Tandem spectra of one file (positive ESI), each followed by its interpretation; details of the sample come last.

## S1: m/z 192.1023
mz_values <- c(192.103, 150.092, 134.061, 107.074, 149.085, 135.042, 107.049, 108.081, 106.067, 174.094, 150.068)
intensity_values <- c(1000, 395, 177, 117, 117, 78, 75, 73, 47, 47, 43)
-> Best ion formula, uncertain: C11H14NO2+. The call may need more than this one scan. Eluted at 2.7 min.
Annotated peaks: 192.103 C11H14NO2+ precursor; 150.092 C9H12NO+ (loss of C2H2O); 150.068 C9H10O2+•; 134.061 C8H8NO+ (loss of C3H6O); 108.081 C7H10N+ (loss of C4H4O2); 107.074 C7H9N+•; 107.049 C7H7O+ (loss of C4H7NO)

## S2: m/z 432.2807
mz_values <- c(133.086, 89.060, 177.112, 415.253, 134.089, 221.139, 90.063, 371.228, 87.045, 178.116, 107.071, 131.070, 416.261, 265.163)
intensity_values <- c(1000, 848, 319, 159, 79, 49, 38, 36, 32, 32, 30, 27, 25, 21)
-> [M+NH4]+ of C18H38O10, probably Nonaethylene glycol, OCCOCCOCCOCCOCCOCCOCCOCCOCCO. Class: Organooxygen compounds. Eluted at 3.5 min.
Annotated peaks: 415.253 C18H39O10+ (loss of NH3); 221.139 C10H21O5+ from *CCOCCOCCOCCOCCO; 177.112 C8H17O4+ from *CCOCCOCCOCCO; 133.086 C6H13O3+ from *CCOCCOCCO; 89.060 C4H9O2+ from *CCOCCO
Possible structures for C18H38O10 [M+NH4]+ (probability): Nonaethylene glycol, OCCOCCOCCOCCOCCOCCOCCOCCOCCO 0.88; something else 0.12

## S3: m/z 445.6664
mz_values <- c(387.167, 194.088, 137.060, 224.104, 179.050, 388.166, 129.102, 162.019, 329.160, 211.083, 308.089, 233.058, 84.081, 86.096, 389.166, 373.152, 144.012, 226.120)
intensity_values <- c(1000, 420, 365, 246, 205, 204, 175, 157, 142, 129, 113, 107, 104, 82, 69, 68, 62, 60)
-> Low-mass fragments fit 137.060 C8H9O2+, 129.102 C6H13N2O+, 86.096 C5H12N+, 84.081 C5H10N+. Eluted at 3.7 min.

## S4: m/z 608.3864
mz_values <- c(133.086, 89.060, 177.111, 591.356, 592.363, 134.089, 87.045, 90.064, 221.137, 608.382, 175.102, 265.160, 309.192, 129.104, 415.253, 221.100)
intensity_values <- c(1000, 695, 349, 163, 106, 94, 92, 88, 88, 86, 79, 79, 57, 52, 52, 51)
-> [M+NH4]+ of C26H54O14, probably HO-PEG13-OH, OCCOCCOCCOCCOCCOCCOCCOCCOCCOCCOCCOCCOCCO. Class: Organooxygen compounds. This scan alone may not settle the call. Eluted at 3.9 min.
Annotated peaks: 608.382 C26H58NO14+ precursor; 309.192 C14H29O7+ from *CCOCCOCCOCCOCCOCCOCCO; 133.086 C6H13O3+ from *CCOCCOCCO; 89.060 C4H9O2+ from *CCOCCO; 87.045 C4H7O2+
Possible structures for C26H54O14 [M+NH4]+ (probability): HO-PEG13-OH, OCCOCCOCCOCCOCCOCCOCCOCCOCCOCCOCCOCCOCCO 0.80; something else 0.20

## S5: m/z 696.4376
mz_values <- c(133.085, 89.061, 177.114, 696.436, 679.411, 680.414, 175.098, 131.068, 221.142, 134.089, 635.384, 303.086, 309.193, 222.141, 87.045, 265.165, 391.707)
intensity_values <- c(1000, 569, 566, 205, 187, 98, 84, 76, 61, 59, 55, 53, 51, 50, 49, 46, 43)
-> [M+NH4]+ of C30H62O16; a weak lead is HO-PEG15-OH, OCCOCCOCCOCCOCCOCCOCCOCCOCCOCCOCCOCCOCCOCCOCCO or something close to it. The call may need more than this one scan. Eluted at 4.1 min.
Annotated peaks: 696.436 C30H66NO16+ precursor; 679.411 C30H63O16+ (loss of NH3); 635.384 C28H59O15+ (loss of C2H7NO); 303.086 C16H15O6+; 265.165 C12H25O6+; 133.085 C6H13O3+; 87.045 C4H7O2+
Possible structures for C30H62O16 [M+NH4]+ (probability): HO-PEG15-OH, OCCOCCOCCOCCOCCOCCOCCOCCOCCOCCOCCOCCOCCOCCOCCO 0.27; something else 0.73

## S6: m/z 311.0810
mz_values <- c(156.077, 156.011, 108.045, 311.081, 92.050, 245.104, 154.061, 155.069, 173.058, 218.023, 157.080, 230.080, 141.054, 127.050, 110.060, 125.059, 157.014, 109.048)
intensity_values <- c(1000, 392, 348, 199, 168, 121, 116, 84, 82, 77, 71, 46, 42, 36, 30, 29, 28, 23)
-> [M+H]+ of C12H14N4O4S, probably Sulfadimethoxine, COc1cc(NS(=O)(=O)c2ccc(N)cc2)nc(OC)n1. Eluted at 4.4 min.
Annotated peaks: 311.081 C12H15N4O4S+ precursor; 245.104 C12H13N4O2+ (loss of H2O2S); 218.023 C6H8N3O4S+ from *S(=O)(=O)Nc1cc(OC)nc(OC)n1; 156.077 C6H10N3O2+ from *Nc1cc(OC)nc(OC)n1; 156.011 C6H6NO2S+ from *S(=O)(=O)c1ccc(N)cc1; 154.061 C6H8N3O2+ from *Nc1cc(OC)nc(OC)n1; 108.045 C6H6NO+; 92.050 C6H6N+ from *c1ccc(N)cc1
Possible structures for C12H14N4O4S [M+H]+ (probability): Sulfadimethoxine, COc1cc(NS(=O)(=O)c2ccc(N)cc2)nc(OC)n1 0.79; sulphamoprine, COc1cc(OC)nc(NS(=O)(=O)c2ccc(N)cc2)n1 0.09; Sulfadoxine, COc1ncnc(NS(=O)(=O)c2ccc(N)cc2)c1OC 0.05; something else 0.07

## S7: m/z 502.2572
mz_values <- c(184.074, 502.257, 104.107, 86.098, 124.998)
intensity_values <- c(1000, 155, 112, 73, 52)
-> A weak lead: PC 16:4, C24H40NO8P, [M+H]+. Eluted at 4.9 min.
Annotated peaks: 502.257 C24H41NO8P+ precursor; 184.074 C5H15NO4P+; 104.107 C5H14NO+

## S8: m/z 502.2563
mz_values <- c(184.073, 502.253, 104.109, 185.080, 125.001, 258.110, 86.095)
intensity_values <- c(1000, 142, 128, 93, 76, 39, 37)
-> Ion C24H41NO8P+, likely [M+H]+ of C24H40NO8P; structure open. Eluted at 4.9 min.
Annotated peaks: 502.253 C24H41NO8P+ precursor; 184.073 C5H15NO4P+; 125.001 C2H6O4P+

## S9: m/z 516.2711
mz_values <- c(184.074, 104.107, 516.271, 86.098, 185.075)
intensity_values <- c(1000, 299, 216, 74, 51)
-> A weak lead: LPC 17:5;O, C25H42NO8P, [M+H]+. This scan alone may not settle the call. Eluted at 5.2 min.
Annotated peaks: 516.271 C25H43NO8P+ precursor; 184.074 C5H15NO4P+; 104.107 C5H14NO+

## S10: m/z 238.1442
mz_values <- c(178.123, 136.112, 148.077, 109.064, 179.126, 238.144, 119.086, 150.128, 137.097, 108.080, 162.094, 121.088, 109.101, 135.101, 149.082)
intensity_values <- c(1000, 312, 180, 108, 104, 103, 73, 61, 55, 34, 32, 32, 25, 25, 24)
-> Ion C13H20NO3+, likely [M+H]+ of C13H19NO3; structure open. Eluted at 5.4 min.
Annotated peaks: 238.144 C13H20NO3+ precursor; 178.123 C11H16NO+ (loss of C2H4O2); 150.128 C10H16N+ (loss of C3H4O3); 148.077 C9H10NO+ (loss of C4H10O2); 137.097 C9H13O+ (loss of C4H7NO2); 136.112 C9H14N+ (loss of C4H6O3); 119.086 C9H11+ (loss of C4H9NO3); 109.064 C7H9O+ (loss of C6H11NO2)

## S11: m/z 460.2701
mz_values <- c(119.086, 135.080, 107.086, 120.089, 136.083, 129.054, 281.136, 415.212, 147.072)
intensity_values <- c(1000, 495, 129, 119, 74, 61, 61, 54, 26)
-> Low-mass fragments fit 119.086 C9H11+, 107.086 C8H11+. Eluted at 6.3 min.

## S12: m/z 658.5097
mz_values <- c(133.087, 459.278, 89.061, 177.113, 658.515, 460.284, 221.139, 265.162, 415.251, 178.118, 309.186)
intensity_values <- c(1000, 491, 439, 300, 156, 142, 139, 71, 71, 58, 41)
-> Best ion formula, uncertain: C33H72NO11+. This scan alone may not settle the call. Eluted at 8.1 min.
Annotated peaks: 658.515 C33H72NO11+ precursor; 309.186 C21H25O2+; 221.139 C10H21O5+; 133.087 C6H13O3+; 89.061 C4H9O2+
Possible structures for C33H68O11 [M+NH4]+ (probability): C13-Alcohol-10-ethoxylate, CCCCCCCCCCCCCOCCOCCOCCOCCOCCOCCOCCOCCOCCOCCO 0.13; CCCCCCCCCCCC(C)OCCOCCOCCOCCOCCOCCOCCOCCOCCOCCO 0.05; something else 0.82

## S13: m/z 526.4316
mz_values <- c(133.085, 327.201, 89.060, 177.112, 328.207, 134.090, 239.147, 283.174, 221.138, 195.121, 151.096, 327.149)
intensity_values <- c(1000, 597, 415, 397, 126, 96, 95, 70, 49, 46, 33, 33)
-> The ion is C27H60NO8+. This scan alone may not settle the call. Eluted at 8.1 min.

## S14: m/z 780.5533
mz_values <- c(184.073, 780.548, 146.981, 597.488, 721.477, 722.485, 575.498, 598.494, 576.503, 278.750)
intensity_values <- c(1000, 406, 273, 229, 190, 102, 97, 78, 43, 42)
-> Best ion formula, uncertain: C42H80NNaO8P+. Eluted at 8.3 min.
Annotated peaks: 780.548 C42H80NNaO8P+ precursor; 722.485 C39H72NaO8P+•; 721.477 C39H71NaO8P+ (loss of C3H9N); 146.981 C2H5NaO4P+

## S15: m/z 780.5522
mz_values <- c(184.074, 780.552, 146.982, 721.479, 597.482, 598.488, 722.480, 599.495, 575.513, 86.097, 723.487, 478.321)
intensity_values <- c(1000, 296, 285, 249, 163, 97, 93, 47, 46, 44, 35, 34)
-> Best ion formula, uncertain: C42H80NNaO8P+. Class: Glycerophospholipids. Eluted at 8.3 min.
Annotated peaks: 780.552 C42H80NNaO8P+ precursor; 721.479 C39H71NaO8P+ (loss of C3H9N); 146.982 C2H5NaO4P+; 86.097 C5H12N+

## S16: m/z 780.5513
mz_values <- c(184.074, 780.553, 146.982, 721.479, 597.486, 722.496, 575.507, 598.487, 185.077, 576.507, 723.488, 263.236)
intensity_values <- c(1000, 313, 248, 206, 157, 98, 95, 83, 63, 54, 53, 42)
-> Best ion formula, uncertain: C42H80NNaO8P+. Class: Glycerophospholipids. Eluted at 8.4 min.
Annotated peaks: 780.553 C42H80NNaO8P+ precursor; 721.479 C39H71NaO8P+ (loss of C3H9N); 263.236 C18H31O+; 146.982 C2H5NaO4P+

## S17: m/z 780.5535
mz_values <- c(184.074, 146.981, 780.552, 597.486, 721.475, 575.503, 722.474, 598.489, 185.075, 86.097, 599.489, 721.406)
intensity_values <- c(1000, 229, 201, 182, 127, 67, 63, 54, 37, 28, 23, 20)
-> Best ion formula, uncertain: C42H80NNaO8P+. Class: Glycerophospholipids. Eluted at 8.6 min.
Annotated peaks: 780.552 C42H80NNaO8P+ precursor; 722.474 C38H70NNaO8P+ (loss of C4H10); 146.981 C2H5NaO4P+

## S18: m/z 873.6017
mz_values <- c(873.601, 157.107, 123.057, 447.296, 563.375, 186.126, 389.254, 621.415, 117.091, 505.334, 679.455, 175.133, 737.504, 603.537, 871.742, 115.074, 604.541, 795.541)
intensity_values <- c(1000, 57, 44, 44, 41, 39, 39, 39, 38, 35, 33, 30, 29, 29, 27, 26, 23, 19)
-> Low-mass fragments fit 117.091 C6H13O2+. Eluted at 10.7 min.

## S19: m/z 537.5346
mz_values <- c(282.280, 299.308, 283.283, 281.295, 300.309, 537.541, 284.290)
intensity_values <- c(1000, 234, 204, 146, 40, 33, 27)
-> [M+H]+ of C34H68N2O2; a weak lead is N-[2-(hexadecanoylamino)ethyl]hexadecanamide, CCCCCCCCCCCCCCCC(=O)NCCNC(=O)CCCCCCCCCCCCCCC or something close to it. Eluted at 12.0 min.
Annotated peaks: 537.541 C34H69N2O2+ precursor; 282.280 C18H36NO+; 281.295 C18H37N2+
Possible structures for C34H68N2O2 [M+H]+ (probability): N-[2-(hexadecanoylamino)ethyl]hexadecanamide, CCCCCCCCCCCCCCCC(=O)NCCNC(=O)CCCCCCCCCCCCCCC 0.68; something else 0.32

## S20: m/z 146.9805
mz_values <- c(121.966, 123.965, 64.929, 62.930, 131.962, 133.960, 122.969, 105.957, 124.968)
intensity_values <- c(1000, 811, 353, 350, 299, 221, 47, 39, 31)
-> Reads as inorganic or metal-containing ion. Eluted at 13.1 min.

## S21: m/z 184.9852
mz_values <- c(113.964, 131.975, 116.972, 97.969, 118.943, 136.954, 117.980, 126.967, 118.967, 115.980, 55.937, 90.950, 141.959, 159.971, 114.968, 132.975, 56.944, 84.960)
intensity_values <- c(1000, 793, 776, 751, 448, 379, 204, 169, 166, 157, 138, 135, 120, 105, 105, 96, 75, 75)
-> Reads as inorganic or metal-containing ion. Eluted at 13.4 min.

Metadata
Source given for the study: food metagenome
Mass spectrometer: maXis
Preparation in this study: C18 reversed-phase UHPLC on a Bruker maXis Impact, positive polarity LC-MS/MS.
Material: Salmon
Setting: food
Method: maXis Impact C18 RP-UHPLC positive mode
Rerun: yes
Project: GFOP CMI workshop test data
